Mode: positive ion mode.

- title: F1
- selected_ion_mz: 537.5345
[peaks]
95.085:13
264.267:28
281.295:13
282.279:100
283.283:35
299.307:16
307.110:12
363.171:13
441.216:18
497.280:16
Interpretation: Ion formula probably C34H69N2O2+. Retention 10.4 min.
Assigned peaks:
299.307 C18H39N2O+
282.279 C18H36NO+
281.295 C18H37N2+
264.267 C18H34N+
95.085 C7H11+
Chance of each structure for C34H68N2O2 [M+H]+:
N-[2-(hexadecanoylamino)ethyl]hexadecanamide, CCCCCCCCCCCCCCCC(=O)NCCNC(=O)CCCCCCCCCCCCCCC (0.20)
2-hexyl-N-[2-(2-hexyldecanoylamino)ethyl]decanamide, CCCCCCCCC(CCCCCC)C(=O)NCCNC(=O)C(CCCCCC)CCCCCCCC (0.05)
something else (0.75)

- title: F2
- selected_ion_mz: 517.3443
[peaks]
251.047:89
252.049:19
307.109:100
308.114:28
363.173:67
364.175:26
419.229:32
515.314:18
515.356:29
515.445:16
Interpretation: Composition C31H50O4P+; not identified further. A better scan would help confirm this. Retention 10.4 min.

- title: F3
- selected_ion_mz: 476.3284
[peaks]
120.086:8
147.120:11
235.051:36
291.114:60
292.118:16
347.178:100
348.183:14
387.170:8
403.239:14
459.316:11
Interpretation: C28H47NO3P+; most likely C28H43O3P as [M+NH4]+. No structure assigned. Likely class: Benzene and substituted derivatives. Retention 9.9 min.
Assigned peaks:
403.239 C24H36O3P+
347.178 C20H28O3P+
291.114 C16H20O3P+
235.051 C12H12O3P+
Chance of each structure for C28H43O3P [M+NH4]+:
bis(2,4-ditert-butylphenyl) hydrogen phosphite, CC(C)(C)c1ccc(OP(O)Oc2ccc(C(C)(C)C)cc2C(C)(C)C)c(C(C)(C)C)c1 (0.41)
something else (0.59)

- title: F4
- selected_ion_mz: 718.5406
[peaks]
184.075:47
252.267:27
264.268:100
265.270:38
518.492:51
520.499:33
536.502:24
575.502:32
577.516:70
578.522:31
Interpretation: Ion formula probably C39H77NO8P+. Likely class: Glycerophospholipids. Retention 10.6 min.
Assigned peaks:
577.516 C37H69O4+
575.502 C37H67O4+
536.502 C34H66NO3+
518.492 C34H64NO2+
264.268 C18H34N+
252.267 C17H34N+

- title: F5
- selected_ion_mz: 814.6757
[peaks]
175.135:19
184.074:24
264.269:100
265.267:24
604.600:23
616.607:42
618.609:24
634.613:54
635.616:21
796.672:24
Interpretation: Likely the lipid HexCer 41:1;O3 (C47H91NO9, [M+H]+). Retention 10.3 min.
Assigned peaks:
796.672 C47H90NO8+
634.613 C41H80NO3+
616.607 C41H78NO2+
604.600 C40H78NO2+
264.269 C18H34N+

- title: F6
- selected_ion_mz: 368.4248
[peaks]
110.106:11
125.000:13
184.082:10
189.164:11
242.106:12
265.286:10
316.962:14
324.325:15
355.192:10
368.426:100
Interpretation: Ion formula probably C25H54N+. A better scan would help confirm this. Retention 10.1 min.

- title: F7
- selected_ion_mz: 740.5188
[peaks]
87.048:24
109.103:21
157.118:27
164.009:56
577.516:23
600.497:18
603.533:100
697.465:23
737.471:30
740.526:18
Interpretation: Ion formula probably C41H75NO8P+. A better scan would help confirm this. Retention 9.7 min.
Assigned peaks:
740.526 C41H75NO8P+ precursor
603.533 C39H71O4+
600.497 C38H66NO4+
577.516 C37H69O4+

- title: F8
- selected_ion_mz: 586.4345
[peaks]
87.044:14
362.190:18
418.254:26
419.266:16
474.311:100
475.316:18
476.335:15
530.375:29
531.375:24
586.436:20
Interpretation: Ion formula probably C36H61NO3P+. A better scan would help confirm this. Retention 11.7 min.

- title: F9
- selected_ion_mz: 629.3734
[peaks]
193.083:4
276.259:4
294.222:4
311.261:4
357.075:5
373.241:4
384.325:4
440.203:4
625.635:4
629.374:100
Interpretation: Ion formula probably C38H55NaO4P+. Another ion of the same compound would help confirm this. Retention 11.5 min.

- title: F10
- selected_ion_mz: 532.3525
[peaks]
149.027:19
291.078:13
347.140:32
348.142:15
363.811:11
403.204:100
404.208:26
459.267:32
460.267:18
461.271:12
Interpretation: Ion formula probably C33H46N3O3+. A better scan would help confirm this. Retention 9.6 min.
Assigned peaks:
459.267 C29H35N2O3+
403.204 C25H27N2O3+
347.140 C21H19N2O3+
291.078 C17H11N2O3+

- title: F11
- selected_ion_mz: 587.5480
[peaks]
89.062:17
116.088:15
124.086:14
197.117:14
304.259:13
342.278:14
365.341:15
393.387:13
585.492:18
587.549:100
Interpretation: Ion formula probably C36H72N2NaO2+. Another ion of the same compound would help confirm this. Retention 11.5 min.

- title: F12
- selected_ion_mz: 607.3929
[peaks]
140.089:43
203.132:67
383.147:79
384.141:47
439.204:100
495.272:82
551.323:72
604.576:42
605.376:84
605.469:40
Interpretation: Ion formula probably C38H56O4P+. A better scan would help confirm this. Much of the strong signal is not assigned to this ion. Retention 11.5 min.

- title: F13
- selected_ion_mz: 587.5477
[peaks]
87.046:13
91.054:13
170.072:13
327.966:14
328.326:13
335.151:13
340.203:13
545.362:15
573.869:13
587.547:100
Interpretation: Composition C36H72N2NaO2+; not identified further. Another ion of the same compound would help confirm this. Much of the strong signal is not assigned to this ion. Retention 10.3 min.

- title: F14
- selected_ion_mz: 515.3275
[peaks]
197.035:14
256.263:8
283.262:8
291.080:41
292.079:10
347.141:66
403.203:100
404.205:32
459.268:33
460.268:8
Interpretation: C31H48O4P+; most likely C31H47O4P as [M+H]+. No structure assigned. Retention 9.6 min.
Assigned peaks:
459.268 C27H40O4P+
403.203 C23H32O4P+
347.141 C19H24O4P+
291.080 C15H16O4P+
197.035 C9H10O3P+
Chance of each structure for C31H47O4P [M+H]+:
CC(=O)CP(=O)(Oc1ccc(C(C)(C)C)cc1C(C)(C)C)Oc1ccc(C(C)(C)C)cc1C(C)(C)C (in silico) (0.06)
CC(C)(C)c1cc2c(c(C(C)(C)C)c1)OP(=O)(O)Oc1c(cc(C(C)(C)C)cc1C(C)(C)C)CCC2 (0.06)
something else (0.88)

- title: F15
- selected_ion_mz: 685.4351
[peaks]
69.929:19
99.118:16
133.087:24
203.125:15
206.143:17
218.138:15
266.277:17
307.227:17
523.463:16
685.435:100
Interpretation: Ion formula probably C42H63NaO4P+. Another ion of the same compound would help confirm this. Retention 10.0 min.

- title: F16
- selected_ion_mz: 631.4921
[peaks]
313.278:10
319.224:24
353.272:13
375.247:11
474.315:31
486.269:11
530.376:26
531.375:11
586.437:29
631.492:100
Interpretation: Ion formula probably C37H68NaO6+. A better scan would help confirm this. Retention 11.8 min.

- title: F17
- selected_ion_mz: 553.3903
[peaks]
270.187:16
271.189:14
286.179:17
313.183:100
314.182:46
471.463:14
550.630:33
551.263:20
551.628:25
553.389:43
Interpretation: Ion formula probably C30H58NaO5S+. A better scan would help confirm this. Retention 10.9 min.

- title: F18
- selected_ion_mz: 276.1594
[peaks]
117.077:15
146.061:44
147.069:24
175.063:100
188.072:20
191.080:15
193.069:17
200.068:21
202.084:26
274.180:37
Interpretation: C16H22NO3+; most likely C16H21NO3 as [M+H]+. No structure assigned. Retention 9.6 min.
Assigned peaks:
188.072 C11H10NO2+
146.061 C9H8NO+
Chance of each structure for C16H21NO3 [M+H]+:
3-hydroxy-2-(7-hydroxyheptyl)-1H-quinolin-4-one, OCCCCCCCc1nc2ccccc2c(O)c1O (in silico) (0.09)
CCCC(O)CCCc1nc2ccccc2c(O)c1O (in silico) (0.04)
something else (0.87)

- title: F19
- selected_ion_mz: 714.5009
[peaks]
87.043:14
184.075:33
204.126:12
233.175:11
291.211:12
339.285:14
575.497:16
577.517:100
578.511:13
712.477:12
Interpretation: Tentatively the lipid PE 32:0 (C37H74NO8P, [M+Na]+). Another ion of the same compound would help confirm this. Retention 10.1 min.
Assigned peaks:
577.517 C35H70NaO4+
339.285 C19H40NaO3+
233.175 C12H25O4+
87.043 C4H7O2+

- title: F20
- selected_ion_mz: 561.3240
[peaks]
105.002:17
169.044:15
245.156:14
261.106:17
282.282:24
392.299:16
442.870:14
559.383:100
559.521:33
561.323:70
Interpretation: Not annotated. Retention 11.9 min.

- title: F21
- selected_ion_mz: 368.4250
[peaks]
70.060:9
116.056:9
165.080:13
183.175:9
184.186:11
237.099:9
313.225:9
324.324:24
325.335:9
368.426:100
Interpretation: Ion formula probably C25H54N+. Retention 11.7 min.

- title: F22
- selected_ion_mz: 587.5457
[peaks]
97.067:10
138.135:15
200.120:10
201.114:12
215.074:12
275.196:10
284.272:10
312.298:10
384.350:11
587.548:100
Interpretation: Ion formula probably C36H72N2NaO2+. Another ion of the same compound would help confirm this. Retention 10.8 min.

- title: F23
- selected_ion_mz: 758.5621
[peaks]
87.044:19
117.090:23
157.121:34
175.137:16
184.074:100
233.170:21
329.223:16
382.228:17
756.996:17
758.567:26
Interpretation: Low-mass fragments fit 87.044 C4H7O2+. Retention 11.1 min.

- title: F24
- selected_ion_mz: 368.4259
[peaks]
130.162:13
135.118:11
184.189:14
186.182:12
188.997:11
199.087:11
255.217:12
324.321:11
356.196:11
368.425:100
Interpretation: Ion formula probably C25H54N+. A better scan would help confirm this. Much of the strong signal is not assigned to this ion. Retention 11.2 min.

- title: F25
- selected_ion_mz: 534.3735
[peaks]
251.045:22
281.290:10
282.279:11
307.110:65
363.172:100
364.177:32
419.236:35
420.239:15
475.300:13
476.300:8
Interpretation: C31H53NO4P+; most likely C31H49O4P as [M+NH4]+. No structure assigned. Retention 10.4 min.
Assigned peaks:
475.300 C28H44O4P+
419.236 C24H36O4P+
363.172 C20H28O4P+
307.110 C16H20O4P+
282.279 C18H36NO+
251.045 C12H12O4P+
Chance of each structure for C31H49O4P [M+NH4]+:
CC(C)OP(=O)(Oc1ccc(C(C)(C)C)cc1C(C)(C)C)Oc1ccc(C(C)(C)C)cc1C(C)(C)C (in silico) (0.09)
CCCOP(=O)(Oc1ccc(C(C)(C)C)cc1C(C)(C)C)Oc1ccc(C(C)(C)C)cc1C(C)(C)C (in silico) (0.07)
something else (0.84)

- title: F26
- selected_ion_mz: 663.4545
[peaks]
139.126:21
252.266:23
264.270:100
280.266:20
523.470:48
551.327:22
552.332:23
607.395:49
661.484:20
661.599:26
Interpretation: Composition C42H64O4P+; not identified further. A better scan would help confirm this. Much of the strong signal is not assigned to this ion. Retention 10.2 min.

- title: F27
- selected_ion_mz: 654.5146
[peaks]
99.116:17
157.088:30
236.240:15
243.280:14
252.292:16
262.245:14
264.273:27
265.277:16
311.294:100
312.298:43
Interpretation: Ion formula probably C34H72NO10+. A better scan would help confirm this. Much of the strong signal is not assigned to this ion. Retention 9.5 min.

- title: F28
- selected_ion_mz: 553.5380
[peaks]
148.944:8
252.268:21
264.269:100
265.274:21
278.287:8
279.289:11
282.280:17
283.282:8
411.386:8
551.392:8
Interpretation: Tentatively the lipid Cer 35:1;O2 (C35H69NO3, [M+H]+). What was isolated is the M+1 isotope of that ion. Retention 9.5 min.

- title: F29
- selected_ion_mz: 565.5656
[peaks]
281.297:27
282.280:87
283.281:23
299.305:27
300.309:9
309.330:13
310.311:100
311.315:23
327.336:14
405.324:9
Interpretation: Tentatively N-[2-(hexadecanoylamino)ethyl]octadecanamide, CCCCCCCCCCCCCCCCCC(=O)NCCNC(=O)CCCCCCCCCCCCCCC or a related isomer (C36H72N2O2, [M+H]+). A better scan would help confirm this. Retention 10.5 min.
Assigned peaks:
327.336 C20H43N2O+
310.311 C20H40NO+
299.305 C18H39N2O+
282.280 C18H36NO+
281.297 C18H37N2+
Chance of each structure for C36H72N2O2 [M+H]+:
N-[2-(hexadecanoylamino)ethyl]octadecanamide, CCCCCCCCCCCCCCCCCC(=O)NCCNC(=O)CCCCCCCCCCCCCCC (0.61)
something else (0.39)

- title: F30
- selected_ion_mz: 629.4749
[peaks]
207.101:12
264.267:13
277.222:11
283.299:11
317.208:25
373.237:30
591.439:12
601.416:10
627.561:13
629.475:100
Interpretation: Ion formula probably C37H66NaO6+. Retention 11.3 min.

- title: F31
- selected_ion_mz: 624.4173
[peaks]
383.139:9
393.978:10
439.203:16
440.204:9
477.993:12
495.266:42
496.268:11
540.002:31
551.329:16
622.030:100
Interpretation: Ion formula probably C38H59NO4P+. Another ion of the same compound would help confirm this. Much of the strong signal is not assigned to this ion. Retention 11.5 min.

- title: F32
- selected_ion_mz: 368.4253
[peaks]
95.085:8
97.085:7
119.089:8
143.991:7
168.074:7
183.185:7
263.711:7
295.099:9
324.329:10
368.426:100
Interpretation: Ion formula probably C25H54N+. A better scan would help confirm this. Retention 10.7 min.

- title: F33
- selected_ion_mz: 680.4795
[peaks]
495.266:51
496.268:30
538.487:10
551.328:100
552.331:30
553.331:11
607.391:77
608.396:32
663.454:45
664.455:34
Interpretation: Ion formula probably C42H67NO4P+. Likely class: Organic phosphoric acids and derivatives. Retention 9.6 min.
Assigned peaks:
664.455 C41H63NO4P+
663.454 C42H64O4P+
607.391 C38H56O4P+
551.328 C34H48O4P+
495.266 C30H40O4P+

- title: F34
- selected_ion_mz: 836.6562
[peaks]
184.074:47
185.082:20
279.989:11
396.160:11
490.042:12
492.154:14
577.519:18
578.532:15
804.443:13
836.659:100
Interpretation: Ion formula probably C49H91NO7P+. A better scan would help confirm this. Retention 9.8 min.

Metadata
Species named by the depositors: Homo sapiens
Instrument: maXis
Preparation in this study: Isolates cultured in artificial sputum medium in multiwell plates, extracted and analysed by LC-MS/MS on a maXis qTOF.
Medium: artificial sputum medium
Material: culture
Dataset: CF Strains ASM Media
